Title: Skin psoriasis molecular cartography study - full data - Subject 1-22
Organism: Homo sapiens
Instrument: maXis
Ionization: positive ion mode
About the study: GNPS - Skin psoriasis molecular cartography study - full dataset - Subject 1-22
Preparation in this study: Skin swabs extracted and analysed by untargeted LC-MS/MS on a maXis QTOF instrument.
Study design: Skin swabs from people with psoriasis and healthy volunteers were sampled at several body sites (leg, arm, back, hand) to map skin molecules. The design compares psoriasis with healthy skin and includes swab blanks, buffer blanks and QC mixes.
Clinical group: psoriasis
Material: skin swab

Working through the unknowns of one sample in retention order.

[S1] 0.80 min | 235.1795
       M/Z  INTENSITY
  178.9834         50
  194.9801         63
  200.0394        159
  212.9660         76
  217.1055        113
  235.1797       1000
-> Best ion formula, uncertain: C14H23N2O+. A better scan would help confirm this.

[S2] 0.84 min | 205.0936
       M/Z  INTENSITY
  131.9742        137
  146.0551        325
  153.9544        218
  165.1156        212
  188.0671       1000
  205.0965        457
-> Best ion formula, uncertain: C6H13N4O4+.
Peaks: 146.0551 = C4H8N3O3+ (loss of C2H5NO) | 188.0671 = C6H10N3O4+ (loss of NH3)

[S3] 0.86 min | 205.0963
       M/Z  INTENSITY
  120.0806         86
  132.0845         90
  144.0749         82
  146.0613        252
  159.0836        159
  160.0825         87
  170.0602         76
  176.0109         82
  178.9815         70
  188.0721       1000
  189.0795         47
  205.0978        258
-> Ion formula C11H13N2O2+; adduct and structure open. A better scan would help confirm this.
